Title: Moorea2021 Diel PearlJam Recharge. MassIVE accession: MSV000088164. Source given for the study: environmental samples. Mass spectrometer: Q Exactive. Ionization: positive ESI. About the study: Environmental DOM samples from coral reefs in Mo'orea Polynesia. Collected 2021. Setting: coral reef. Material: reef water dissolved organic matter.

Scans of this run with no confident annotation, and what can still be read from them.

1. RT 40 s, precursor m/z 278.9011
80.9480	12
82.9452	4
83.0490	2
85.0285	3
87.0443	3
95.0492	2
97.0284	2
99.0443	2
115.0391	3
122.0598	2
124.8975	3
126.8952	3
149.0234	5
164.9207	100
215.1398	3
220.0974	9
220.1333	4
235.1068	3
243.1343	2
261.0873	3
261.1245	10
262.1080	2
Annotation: Likely inorganic or metal-containing ion. Confidence 0.80.

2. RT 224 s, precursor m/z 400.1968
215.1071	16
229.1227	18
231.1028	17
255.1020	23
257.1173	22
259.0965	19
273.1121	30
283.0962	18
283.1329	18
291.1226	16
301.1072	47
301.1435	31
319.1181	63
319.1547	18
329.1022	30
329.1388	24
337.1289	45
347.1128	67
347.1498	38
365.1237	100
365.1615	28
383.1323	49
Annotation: C19H30NO8+; most likely C19H26O8 as [M+NH4]+. No structure assigned. Confidence 0.92.
Annotated peaks: 215.1071 C14H15O2+ (C5H15NO6 lost) | 255.1020 C16H15O3+ (C3H15NO5 lost) | 257.1173 C16H17O3+ (C3H13NO5 lost) | 273.1121 C16H17O4+ (C3H13NO4 lost) | 283.0962 C17H15O4+ (C2H15NO4 lost) | 283.1329 C18H19O3+ (CH11NO5 lost) | 291.1226 C16H19O5+ (C3H11NO3 lost) | 301.1072 C17H17O5+ (C2H13NO3 lost) | 301.1435 C18H21O4+ (CH9NO4 lost) | 319.1181 C17H19O6+ (C2H11NO2 lost) | 319.1547 C18H23O5+ (CH7NO3 lost) | 329.1388 C19H21O5+ (H9NO3 lost) | 337.1289 C17H21O7+ (C2H9NO lost) | 347.1498 C19H23O6+ (2 H2O + NH3 lost)

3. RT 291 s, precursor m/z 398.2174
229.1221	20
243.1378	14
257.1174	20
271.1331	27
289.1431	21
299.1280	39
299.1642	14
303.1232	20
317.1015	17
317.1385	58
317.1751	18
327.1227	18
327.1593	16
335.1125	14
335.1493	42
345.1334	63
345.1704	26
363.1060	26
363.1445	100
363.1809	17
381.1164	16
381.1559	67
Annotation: C20H32NO7+; most likely C20H28O7 as [M+NH4]+. No structure assigned.

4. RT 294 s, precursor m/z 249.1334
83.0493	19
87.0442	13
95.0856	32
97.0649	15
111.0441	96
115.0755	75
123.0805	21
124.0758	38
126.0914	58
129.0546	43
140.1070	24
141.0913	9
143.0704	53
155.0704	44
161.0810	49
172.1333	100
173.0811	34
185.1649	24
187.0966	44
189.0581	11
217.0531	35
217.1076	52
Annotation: C11H21O6+; most likely C11H20O6 as [M+H]+. No structure assigned. Confidence 0.93.
Possible structures for C11H20O6 [M+H]+ (probability): 6-O-[2-(2-hydroxyethoxy)ethyl] 1-O-methyl hexanedioate, COC(=O)CCCCC(=O)OCCOCCO (in silico) (13%) | O=C(O)CCCCCC(=O)OCCOCCO (in silico) (4%) | none of these (83%)
Annotated peaks: 83.0493 C5H7O+ (C6H14O5 lost) | 87.0442 C4H7O2+ (C7H14O4 lost) | 95.0856 C7H11+ (C4H10O6 lost) | 97.0649 C6H9O+ (C5H12O5 lost) | 111.0441 C6H7O2+ (C5H14O4 lost) | 115.0755 C6H11O2+ (C5H10O4 lost) | 123.0805 C8H11O+ (C3H10O5 lost) | 129.0546 C6H9O3+ (C5H12O3 lost) | 141.0913 C8H13O2+ (C3H8O4 lost) | 143.0704 C7H11O3+ (C4H10O3 lost) | 155.0704 C8H11O3+ (C3H10O3 lost) | 161.0810 C7H13O4+ (C4H8O2 lost) | 173.0811 C8H13O4+ (C3H8O2 lost) | 187.0966 C9H15O4+ (C2H6O2 lost) | 217.1076 C10H17O5+ (CH4O lost)

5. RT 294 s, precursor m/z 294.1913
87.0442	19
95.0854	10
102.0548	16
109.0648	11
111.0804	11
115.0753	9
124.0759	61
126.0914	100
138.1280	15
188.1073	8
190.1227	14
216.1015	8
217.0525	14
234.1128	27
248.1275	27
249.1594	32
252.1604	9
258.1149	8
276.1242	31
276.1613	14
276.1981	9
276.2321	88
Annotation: Ion formula probably C13H28NO6+. This scan alone may not settle the call. Confidence 0.80.
Annotated peaks: 87.0442 C4H7O2+ | 95.0854 C7H11+ (C6H17NO6 lost) | 109.0648 C7H9O+ (C6H19NO5 lost) | 111.0804 C7H11O+ (C6H17NO5 lost) | 115.0753 C6H11O2+ (C7H17NO4 lost) | 190.1227 C12H16NO+ (CH12O5 lost)

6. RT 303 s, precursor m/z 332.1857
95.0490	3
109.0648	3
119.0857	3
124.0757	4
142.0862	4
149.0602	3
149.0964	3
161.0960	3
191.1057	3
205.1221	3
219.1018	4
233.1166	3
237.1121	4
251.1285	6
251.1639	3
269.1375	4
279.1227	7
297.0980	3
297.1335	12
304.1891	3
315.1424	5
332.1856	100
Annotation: Ion formula probably C19H26NO4+. Confidence 0.57.
Annotated peaks: 95.0490 C6H7O+ | 109.0648 C7H9O+ | 119.0857 C9H11+ | 124.0757 C7H10NO+ | 142.0862 C7H12NO2+ (C12H14O2 lost) | 149.0602 C9H9O2+ (C10H17NO2 lost) | 149.0964 C10H13O+ (C9H13NO3 lost) | 161.0960 C11H13O+ (C8H13NO3 lost) | 205.1221 C13H17O2+ (C6H9NO2 lost) | 219.1018 C13H15O3+ (C6H11NO lost) | 233.1166 C14H17O3+ (C5H9NO lost) | 237.1121 C13H17O4+ (C6H9N lost) | 251.1285 C14H19O4+ (C5H7N lost) | 251.1639 C15H23O3+ (C4H3NO lost) | 332.1856 precursor

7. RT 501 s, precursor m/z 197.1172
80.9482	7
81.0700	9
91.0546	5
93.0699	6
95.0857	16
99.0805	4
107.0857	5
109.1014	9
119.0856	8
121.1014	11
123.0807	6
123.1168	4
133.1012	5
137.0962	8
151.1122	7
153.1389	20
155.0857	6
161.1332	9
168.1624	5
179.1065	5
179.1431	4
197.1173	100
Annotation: The ion is C11H17O3+. Confidence 1.00.
Annotated peaks: 81.0700 C6H9+ (C5H8O3 lost) | 91.0546 C7H7+ (C4H10O3 lost) | 93.0699 C7H9+ (C4H8O3 lost) | 95.0857 C7H11+ (C4H6O3 lost) | 99.0805 C6H11O+ (C5H6O2 lost) | 107.0857 C8H11+ (C3H6O3 lost) | 109.1014 C8H13+ (C3H4O3 lost) | 119.0856 C9H11+ (C2H6O3 lost) | 121.1014 C9H13+ (C2H4O3 lost) | 123.0807 C8H11O+ (C3H6O2 lost) | 123.1168 C9H15+ (C2H2O3 lost) | 133.1012 C10H13+ (CH2O2 + H2O lost) | 137.0962 C9H13O+ (C2H4O2 lost) | 151.1122 C10H15O+ (CH2O2 lost) | 179.1065 C11H15O2+ (H2O lost) | 197.1173 precursor

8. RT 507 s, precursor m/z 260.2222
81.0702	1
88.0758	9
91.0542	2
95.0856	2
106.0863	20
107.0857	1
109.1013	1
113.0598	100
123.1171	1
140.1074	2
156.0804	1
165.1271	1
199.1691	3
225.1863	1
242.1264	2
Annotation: [M+H]+ of C14H29NO3; best candidate, uncertain: N,N-bis(2-hydroxyethyl)decanamide, CCCCCCCCCC(=O)N(CCO)CCO. Likely class: Fatty Acyls. Confidence 0.53.
Possible structures for C14H29NO3 [M+H]+ (probability): N,N-bis(2-hydroxyethyl)decanamide, CCCCCCCCCC(=O)N(CCO)CCO (53%) | none of these (47%)
Annotated peaks: 88.0758 C4H10NO+ (C10H20O2 lost) | 106.0863 C4H12NO2+ (C10H18O lost) | 113.0598 C6H9O2+ (C8H21NO lost)

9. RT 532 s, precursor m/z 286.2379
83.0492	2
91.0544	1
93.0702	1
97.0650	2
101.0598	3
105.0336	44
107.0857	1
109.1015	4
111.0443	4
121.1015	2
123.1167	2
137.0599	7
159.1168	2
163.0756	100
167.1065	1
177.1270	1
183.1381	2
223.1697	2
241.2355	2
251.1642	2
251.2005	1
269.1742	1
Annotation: Ion formula probably C16H32NO3+. This scan alone may not settle the call. Much of the strong signal is not assigned to this ion.

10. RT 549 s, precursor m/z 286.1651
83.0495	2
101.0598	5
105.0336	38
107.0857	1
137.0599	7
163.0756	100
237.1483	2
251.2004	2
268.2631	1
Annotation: C14H24NO5+; most likely C14H20O5 as [M+NH4]+. No structure assigned. Much of the strong signal is not assigned to this ion.

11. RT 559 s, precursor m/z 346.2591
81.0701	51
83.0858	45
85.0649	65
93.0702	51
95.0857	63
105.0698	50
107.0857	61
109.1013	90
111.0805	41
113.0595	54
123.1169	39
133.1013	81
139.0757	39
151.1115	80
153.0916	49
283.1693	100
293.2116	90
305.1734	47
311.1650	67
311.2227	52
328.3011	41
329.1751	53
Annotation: Ion formula probably C18H36NO5+. Confidence 0.53.
Annotated peaks: 81.0701 C6H9+ | 83.0858 C6H11+ | 85.0649 C5H9O+ | 93.0702 C7H9+ | 95.0857 C7H11+ | 105.0698 C8H9+ | 107.0857 C8H11+ | 109.1013 C8H13+ | 111.0805 C7H11O+ | 113.0595 C6H9O2+ | 123.1169 C9H15+ | 133.1013 C10H13+ | 139.0757 C8H11O2+ | 151.1115 C10H15O+ (C8H21NO4 lost) | 153.0916 C9H13O2+ (C9H23NO3 lost) | 293.2116 C18H29O3+ (2 H2O + NH3 lost) | 311.2227 C18H31O4+ (H2O + NH3 lost)

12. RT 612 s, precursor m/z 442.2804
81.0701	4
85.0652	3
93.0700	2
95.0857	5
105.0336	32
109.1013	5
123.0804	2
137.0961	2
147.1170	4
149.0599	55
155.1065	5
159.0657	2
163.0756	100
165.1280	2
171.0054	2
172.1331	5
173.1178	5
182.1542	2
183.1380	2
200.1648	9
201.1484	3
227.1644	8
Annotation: Ion formula probably C23H40NO7+. Confidence 0.84.
Annotated peaks: 95.0857 C7H11+ | 105.0336 C7H5O+ | 109.1013 C8H13+ | 149.0599 C9H9O2+ | 155.1065 C9H15O2+ | 163.0756 C10H11O2+ | 172.1331 C9H18NO2+ | 173.1178 C9H17O3+ | 200.1648 C11H22NO2+ | 227.1644 C13H23O3+

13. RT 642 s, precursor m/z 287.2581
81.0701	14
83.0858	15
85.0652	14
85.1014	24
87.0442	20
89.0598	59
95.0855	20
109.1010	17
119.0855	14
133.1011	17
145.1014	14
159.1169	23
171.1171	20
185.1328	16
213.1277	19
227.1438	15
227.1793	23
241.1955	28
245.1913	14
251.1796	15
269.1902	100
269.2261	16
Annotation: Ion formula probably C17H35O3+.
